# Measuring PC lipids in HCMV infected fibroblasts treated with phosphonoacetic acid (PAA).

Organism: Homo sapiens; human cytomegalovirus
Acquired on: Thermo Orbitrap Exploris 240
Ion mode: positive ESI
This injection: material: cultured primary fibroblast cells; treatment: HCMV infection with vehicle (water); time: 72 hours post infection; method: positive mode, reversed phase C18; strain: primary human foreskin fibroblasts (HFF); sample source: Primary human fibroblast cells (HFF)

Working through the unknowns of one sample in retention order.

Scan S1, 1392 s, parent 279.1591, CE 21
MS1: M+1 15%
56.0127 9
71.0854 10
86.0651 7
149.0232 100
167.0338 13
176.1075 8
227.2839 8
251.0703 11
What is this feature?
Fragments: 167.0338 C8H7O4+, 149.0232 C8H5O3+, 71.0854 C5H11+. [M+H]+ of C16H22O4; best candidate, uncertain: MEHP, CCCCC(CC)COC(=O)c1ccccc1C(=O)O. Likely class: Benzene and substituted derivatives.
Possible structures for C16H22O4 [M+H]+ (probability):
- 0.64 MEHP, CCCCC(CC)COC(=O)c1ccccc1C(=O)O
- 0.04 Octyl hydrogen phthalate, CCCCCCCCOC(=O)c1ccccc1C(=O)O
- 0.32 other

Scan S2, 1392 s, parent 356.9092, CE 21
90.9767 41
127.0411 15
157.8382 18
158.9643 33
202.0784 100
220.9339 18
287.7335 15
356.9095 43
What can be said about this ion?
Likely inorganic or metal-containing ion.

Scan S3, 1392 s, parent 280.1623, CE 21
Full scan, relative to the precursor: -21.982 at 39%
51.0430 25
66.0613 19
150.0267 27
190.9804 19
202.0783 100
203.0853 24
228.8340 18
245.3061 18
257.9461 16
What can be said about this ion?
Composition C16H23O4+; not identified further. The selected precursor is its M+1 isotope peak.

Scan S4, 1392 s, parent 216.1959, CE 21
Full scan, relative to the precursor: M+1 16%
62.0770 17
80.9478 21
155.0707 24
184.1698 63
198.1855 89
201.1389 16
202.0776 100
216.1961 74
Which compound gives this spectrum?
Precursor loses H2O to 198.1855, CH4O to 184.1698. Assigned ions: 198.1855 C12H24NO+, 184.1698 C11H22NO+. Composition C12H26NO2+; not identified further.

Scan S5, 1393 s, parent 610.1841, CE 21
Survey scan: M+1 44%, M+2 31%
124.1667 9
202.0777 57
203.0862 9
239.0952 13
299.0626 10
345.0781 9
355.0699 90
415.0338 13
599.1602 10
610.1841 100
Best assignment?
Likely siloxane background ion.

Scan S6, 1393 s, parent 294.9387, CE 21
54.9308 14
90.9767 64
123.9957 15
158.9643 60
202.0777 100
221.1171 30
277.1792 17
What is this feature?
Likely salt cluster ion: C4O4F6Na3+.

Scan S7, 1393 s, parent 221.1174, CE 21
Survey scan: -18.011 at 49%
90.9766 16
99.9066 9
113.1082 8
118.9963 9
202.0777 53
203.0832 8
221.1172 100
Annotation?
Best ion formula, uncertain: C13H17O3+. This scan alone may not settle the call.

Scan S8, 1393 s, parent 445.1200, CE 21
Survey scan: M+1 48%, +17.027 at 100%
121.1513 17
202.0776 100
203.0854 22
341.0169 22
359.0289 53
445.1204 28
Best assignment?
Likely siloxane background ion.

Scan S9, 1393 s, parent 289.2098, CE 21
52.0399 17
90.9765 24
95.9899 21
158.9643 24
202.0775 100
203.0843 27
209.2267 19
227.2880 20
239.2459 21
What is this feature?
Likely inorganic or metal-containing ion. This scan alone may not settle the call. The spectrum may be mixed.

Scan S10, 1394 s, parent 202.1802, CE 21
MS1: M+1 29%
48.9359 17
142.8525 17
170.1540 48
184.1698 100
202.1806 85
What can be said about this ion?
Precursor loses H2O to 184.1698, CH4O to 170.1540. Fragments: 184.1698 C11H22NO+, 170.1540 C10H20NO+. Ion C11H24NO2+, likely [M+H]+ of C11H23NO2; structure open.
Possible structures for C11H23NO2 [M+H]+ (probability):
- 0.30 11-aminoundecanoicacid, NCCCCCCCCCCC(=O)O
- 0.70 other

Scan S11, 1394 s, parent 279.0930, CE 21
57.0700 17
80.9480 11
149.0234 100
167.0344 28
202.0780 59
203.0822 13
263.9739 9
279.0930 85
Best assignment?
Best ion formula, uncertain: C18H16OP+. The call may need more than this one scan. The spectrum may be mixed.

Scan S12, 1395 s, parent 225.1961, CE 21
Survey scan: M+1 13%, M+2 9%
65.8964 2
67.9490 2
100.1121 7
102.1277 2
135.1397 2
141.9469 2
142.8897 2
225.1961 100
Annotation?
Main product ions: 102.1277 C6H16N+, 100.1121 C6H14N+. [M+H]+ of C13H24N2O; best candidate, uncertain: Dicyclohexylurea, O=C(NC1CCCCC1)NC1CCCCC1.
Possible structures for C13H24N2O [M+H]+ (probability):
- 0.52 Dicyclohexylurea, O=C(NC1CCCCC1)NC1CCCCC1
- 0.48 other

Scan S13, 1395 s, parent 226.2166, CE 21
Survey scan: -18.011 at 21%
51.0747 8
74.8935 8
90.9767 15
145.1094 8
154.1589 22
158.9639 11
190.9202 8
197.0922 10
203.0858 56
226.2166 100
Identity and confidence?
Best ion formula, uncertain: C14H28NO+. This scan alone may not settle the call.

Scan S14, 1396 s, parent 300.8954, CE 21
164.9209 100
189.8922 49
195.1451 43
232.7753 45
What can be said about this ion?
Likely inorganic or metal-containing ion.

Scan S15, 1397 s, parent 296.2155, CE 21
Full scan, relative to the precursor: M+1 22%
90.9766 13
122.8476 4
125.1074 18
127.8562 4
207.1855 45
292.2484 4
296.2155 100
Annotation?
Ranked ion formulas (unconfirmed): C16H30N3S+ 0.42.

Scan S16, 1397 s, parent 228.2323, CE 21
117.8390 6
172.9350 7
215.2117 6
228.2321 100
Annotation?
Best ion formula, uncertain: C14H30NO+. This scan alone may not settle the call.

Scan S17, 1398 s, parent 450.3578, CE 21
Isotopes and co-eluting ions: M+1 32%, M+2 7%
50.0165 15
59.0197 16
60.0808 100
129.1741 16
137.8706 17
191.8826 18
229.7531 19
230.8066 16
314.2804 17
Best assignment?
Best ion formula, uncertain: C27H48NO4+.

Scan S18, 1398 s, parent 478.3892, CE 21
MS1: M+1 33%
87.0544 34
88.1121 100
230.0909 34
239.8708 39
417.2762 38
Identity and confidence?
Best ion formula, uncertain: C29H52NO4+. Some main peaks are unassigned, so the spectrum may be mixed.

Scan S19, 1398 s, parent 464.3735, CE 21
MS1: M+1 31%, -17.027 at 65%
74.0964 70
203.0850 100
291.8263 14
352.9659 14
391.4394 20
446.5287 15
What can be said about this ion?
Best ion formula, uncertain: C28H50NO4+.

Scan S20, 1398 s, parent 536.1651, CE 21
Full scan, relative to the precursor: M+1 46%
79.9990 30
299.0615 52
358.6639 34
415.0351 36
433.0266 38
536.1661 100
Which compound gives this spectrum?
Likely siloxane background ion. This scan alone may not settle the call.

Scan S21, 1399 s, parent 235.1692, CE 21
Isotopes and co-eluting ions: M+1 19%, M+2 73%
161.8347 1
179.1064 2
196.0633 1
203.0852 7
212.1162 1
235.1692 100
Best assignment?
Precursor loses C4H8 to 179.1064. Best ion formula, uncertain: C15H23O2+.

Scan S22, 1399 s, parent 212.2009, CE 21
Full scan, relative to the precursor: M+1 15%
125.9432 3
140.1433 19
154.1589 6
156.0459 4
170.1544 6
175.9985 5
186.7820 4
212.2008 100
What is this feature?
Precursor loses C3H6 to 170.1544. Fragment formulas: 170.1544 C10H20NO+, 154.1589 C10H20N+, 140.1433 C9H18N+. Ion C13H26NO+, likely [M+H]+ of C13H25NO; structure open.

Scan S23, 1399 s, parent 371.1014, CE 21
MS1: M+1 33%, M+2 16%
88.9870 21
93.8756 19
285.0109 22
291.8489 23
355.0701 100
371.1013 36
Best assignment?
Likely siloxane background ion. This scan alone may not settle the call.

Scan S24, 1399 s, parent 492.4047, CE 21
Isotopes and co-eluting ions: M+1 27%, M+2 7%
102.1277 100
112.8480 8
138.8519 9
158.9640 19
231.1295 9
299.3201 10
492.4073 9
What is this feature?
[M+H]+ of C30H53NO4; a weak lead is CCCCCCNC(=O)CCC(C)C1CCC2C3C(O)CC4CC(O)CCC4(C)C3CC(O)C12C or something close to it. This scan alone may not settle the call.
Possible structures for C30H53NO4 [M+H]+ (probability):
- 0.36 CCCCCCNC(=O)CCC(C)C1CCC2C3C(O)CC4CC(O)CCC4(C)C3CC(O)C12C
- 0.05 CCCCCCNC(=O)CCC(C)C1CCC2C3C(O)C(O)C4CC(O)CCC4(C)C3CCC12C (in silico)
- 0.59 other

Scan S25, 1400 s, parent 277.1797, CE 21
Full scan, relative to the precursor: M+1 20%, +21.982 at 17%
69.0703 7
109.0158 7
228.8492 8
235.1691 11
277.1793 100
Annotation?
Precursor loses C2H2O to 235.1691. Main product ions: 235.1691 C15H23O2+, 69.0703 C5H9+. Ion C17H25O3+, likely [M+H]+ of C17H24O3; structure open.
Possible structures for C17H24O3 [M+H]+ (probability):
- 0.30 cyclandelate, CC1CC(OC(=O)C(O)c2ccccc2)CC(C)(C)C1
- 0.70 other

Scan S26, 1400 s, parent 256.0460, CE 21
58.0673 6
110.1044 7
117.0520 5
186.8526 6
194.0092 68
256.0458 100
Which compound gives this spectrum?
Ranked ion formulas (unconfirmed): C11H14NO2S2+ 0.19. The spectrum may be mixed.

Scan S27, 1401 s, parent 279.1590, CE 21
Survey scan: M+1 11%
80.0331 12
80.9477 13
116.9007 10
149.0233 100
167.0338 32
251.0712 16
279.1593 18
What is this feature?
Fragments: 167.0338 C8H7O4+, 149.0233 C8H5O3+. [M+H]+ of C16H22O4; best candidate, uncertain: MEHP, CCCCC(CC)COC(=O)c1ccccc1C(=O)O. Likely class: Benzene and substituted derivatives.
Possible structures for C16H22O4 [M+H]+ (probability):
- 0.64 MEHP, CCCCC(CC)COC(=O)c1ccccc1C(=O)O
- 0.04 Octyl hydrogen phthalate, CCCCCCCCOC(=O)c1ccccc1C(=O)O
- 0.32 other

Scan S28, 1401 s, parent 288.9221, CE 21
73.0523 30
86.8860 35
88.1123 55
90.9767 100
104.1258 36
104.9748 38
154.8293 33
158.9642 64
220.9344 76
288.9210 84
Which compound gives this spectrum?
Likely inorganic or metal-containing ion.

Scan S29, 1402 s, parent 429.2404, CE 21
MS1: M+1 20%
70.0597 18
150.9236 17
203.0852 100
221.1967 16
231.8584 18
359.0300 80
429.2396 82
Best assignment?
Likely siloxane background ion. This scan alone may not settle the call.

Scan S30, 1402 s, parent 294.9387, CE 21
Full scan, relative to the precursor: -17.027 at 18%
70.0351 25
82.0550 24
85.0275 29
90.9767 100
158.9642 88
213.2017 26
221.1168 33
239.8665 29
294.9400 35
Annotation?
Likely inorganic or metal-containing ion.
